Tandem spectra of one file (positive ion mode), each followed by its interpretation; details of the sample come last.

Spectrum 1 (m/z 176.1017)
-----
111.0522[3%]
113.0688[20%]
114.0526[3%]
115.0848[4%]
116.0676[5%]
118.0844[2%]
129.0657[5%] (C5H9N2O2+ (loss of CH5NO))
130.0482[4%]
130.0897[3%]
133.0954[3%]
157.0587[7%]
158.0421[3%]
158.0783[4%]
159.0751[100%] (C6H11N2O3+ (loss of NH3))
160.0787[3%]
176.1013[59%] (precursor)
-----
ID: C6H14N3O3+; most likely C6H13N3O3 as [M+H]+. No structure assigned. A better scan would help confirm this. (p = 0.91). RT 0.3 min.
Ranked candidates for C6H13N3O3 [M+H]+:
- Citrulline, NC(=O)NCCCC(N)C(=O)O (23%)
- not listed (77%)

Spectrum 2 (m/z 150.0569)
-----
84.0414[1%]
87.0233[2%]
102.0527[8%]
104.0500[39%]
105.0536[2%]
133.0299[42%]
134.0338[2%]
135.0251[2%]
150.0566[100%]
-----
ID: Precursor loses NH3 to 133.0299, CH4S to 102.0527. By mass alone: 104.0500 C7H6N+. RT 0.3 min.

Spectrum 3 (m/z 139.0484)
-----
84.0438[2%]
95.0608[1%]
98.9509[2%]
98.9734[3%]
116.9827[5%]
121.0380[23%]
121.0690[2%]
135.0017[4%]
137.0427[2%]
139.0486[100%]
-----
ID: Precursor loses H2O to 121.0380. RT 0.4 min.

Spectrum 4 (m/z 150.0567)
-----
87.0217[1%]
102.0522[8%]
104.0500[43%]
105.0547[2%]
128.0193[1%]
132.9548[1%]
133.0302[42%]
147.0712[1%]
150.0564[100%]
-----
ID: Precursor loses NH3 to 133.0302. By mass alone: 104.0500 C7H6N+. RT 0.4 min.

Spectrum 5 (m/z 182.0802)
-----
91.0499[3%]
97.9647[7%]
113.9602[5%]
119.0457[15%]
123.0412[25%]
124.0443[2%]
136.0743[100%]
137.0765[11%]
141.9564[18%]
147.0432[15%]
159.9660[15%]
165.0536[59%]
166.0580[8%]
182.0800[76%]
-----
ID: Best ion formula, uncertain: C9H12NO3+. A better scan would help confirm this. RT 0.4 min.

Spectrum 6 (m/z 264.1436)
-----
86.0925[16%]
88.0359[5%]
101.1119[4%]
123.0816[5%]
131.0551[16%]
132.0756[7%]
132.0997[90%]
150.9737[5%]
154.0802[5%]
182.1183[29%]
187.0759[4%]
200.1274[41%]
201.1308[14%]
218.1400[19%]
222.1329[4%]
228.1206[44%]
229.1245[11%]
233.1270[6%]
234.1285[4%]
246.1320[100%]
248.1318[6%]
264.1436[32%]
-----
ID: The ion is C11H22NO6+. A better scan would help confirm this. RT 0.4 min.

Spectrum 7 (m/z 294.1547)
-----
86.0939[14%]
126.0882[6%]
132.0981[15%]
132.9521[5%]
138.0557[6%] (C7H8NO2+)
144.1014[7%] (C7H14NO2+)
156.0399[5%]
159.0264[26%]
172.0578[9%]
186.0737[11%]
212.1268[12%] (C11H18NO3+ (loss of CH6O4))
227.0095[5%]
230.1398[39%] (C11H20NO4+ (loss of CH2O2 + H2O))
231.1397[8%]
235.0613[7%]
248.1485[12%] (C11H22NO5+ (loss of CH2O2))
258.1315[22%] (C12H20NO5+ (loss of 2 H2O))
259.1407[6%]
276.1088[11%]
276.1443[100%] (C12H22NO6+ (loss of H2O))
277.1498[8%]
294.1567[29%] (precursor)
-----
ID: C12H24NO7+; most likely C12H23NO7 as [M+H]+. No structure assigned. Likely class: Carboxylic acids and derivatives. (p = 0.80). RT 0.4 min.

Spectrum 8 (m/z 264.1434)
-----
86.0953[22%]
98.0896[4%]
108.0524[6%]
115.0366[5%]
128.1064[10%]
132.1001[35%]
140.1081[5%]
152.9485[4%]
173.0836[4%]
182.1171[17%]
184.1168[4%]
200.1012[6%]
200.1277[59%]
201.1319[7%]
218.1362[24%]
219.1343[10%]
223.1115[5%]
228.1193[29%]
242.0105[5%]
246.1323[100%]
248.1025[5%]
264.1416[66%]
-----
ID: Precursor loses H2O to 246.1323, CH2O2 + H2O to 200.1277. By mass alone: 86.0953 C5H12N+. Commonly read as 86.0953 (leucine or isoleucine immonium), though other structures fit. RT 0.4 min.

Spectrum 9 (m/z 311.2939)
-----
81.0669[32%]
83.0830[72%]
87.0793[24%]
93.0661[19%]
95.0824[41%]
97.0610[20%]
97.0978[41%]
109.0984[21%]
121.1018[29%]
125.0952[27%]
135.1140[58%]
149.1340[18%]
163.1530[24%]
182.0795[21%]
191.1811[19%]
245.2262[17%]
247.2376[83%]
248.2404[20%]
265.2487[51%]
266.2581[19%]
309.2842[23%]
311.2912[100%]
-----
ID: Unknown. RT 0.4 min.

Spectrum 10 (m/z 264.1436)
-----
86.0924[5%]
95.0823[3%]
98.0927[4%]
120.0825[3%]
122.0713[3%]
127.9463[3%]
131.0546[6%]
132.0990[32%]
157.0632[3%]
182.1170[7%] (C10H16NO2+ (loss of CH6O4))
190.0681[6%]
200.1284[23%] (C10H18NO3+ (loss of CH2O2 + H2O))
218.1394[4%]
221.0126[3%]
222.9727[3%]
228.1222[16%] (C11H18NO4+ (loss of 2 H2O))
229.0873[3%]
245.2260[4%]
246.1319[100%] (C11H20NO5+ (loss of H2O))
247.1393[14%]
256.2627[3%]
264.1410[27%] (precursor)
-----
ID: C11H22NO6+; most likely C11H21NO6 as [M+H]+. No structure assigned. Likely class: Carboxylic acids and derivatives. A better scan would help confirm this. (p = 0.92). RT 0.4 min.
Ranked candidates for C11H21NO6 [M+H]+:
- CC(C)CC(NCC(=O)C(O)C(O)CO)C(=O)O (17%)
- CC(C)CC(NCC1(O)OCC(O)C1O)C(=O)O (in silico) (5%)
- not listed (78%)

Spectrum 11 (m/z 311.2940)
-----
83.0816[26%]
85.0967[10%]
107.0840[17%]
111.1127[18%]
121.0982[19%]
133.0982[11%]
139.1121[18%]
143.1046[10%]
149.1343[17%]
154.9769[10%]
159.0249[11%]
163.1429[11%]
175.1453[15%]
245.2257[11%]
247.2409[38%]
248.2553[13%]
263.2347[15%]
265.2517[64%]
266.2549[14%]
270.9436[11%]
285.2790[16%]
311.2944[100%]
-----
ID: C20H39O2+; most likely C20H38O2 as [M+H]+. No structure assigned. RT 0.4 min.

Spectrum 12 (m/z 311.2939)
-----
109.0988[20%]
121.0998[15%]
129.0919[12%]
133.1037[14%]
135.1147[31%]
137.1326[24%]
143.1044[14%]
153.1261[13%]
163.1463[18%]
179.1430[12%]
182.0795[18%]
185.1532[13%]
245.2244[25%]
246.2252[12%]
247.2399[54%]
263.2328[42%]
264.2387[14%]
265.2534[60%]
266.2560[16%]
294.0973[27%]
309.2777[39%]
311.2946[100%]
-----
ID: Probably FA 18:1 ethyl ester, C20H38O2, as [M+H]+. RT 0.5 min.

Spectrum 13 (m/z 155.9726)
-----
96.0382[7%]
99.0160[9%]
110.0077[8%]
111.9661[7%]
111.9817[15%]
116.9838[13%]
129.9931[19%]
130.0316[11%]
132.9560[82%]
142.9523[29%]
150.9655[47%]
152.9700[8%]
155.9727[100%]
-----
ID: Likely inorganic or metal-containing ion. (p = 0.80). RT 0.5 min.

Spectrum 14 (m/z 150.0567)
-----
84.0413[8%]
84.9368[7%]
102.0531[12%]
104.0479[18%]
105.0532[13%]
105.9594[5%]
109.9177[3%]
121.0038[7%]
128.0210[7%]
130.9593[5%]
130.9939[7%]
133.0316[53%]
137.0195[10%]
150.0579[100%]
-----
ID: Best ion formula, uncertain: C5H12NO2S+. A better scan would help confirm this. RT 0.5 min.

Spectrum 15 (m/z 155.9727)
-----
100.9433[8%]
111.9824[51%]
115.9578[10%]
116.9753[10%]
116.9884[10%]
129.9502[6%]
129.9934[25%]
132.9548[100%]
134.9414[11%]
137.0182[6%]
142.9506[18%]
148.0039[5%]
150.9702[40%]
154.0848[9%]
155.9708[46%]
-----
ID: Likely inorganic or metal-containing ion. (p = 0.80). RT 0.5 min.

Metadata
Sample origin: Mus musculus
Mass spectrometer: maXis
Run details: extract: ethanol-water (9:1); antibiotics: none; treatment: high-fat diet; method: reverse phase C18, ESI positive, maXis Impact HD; material: feces; health: NASH, HCC, no IgA; time: 11 months; strain: C57Bl/6; genotype: Iga knockout
Data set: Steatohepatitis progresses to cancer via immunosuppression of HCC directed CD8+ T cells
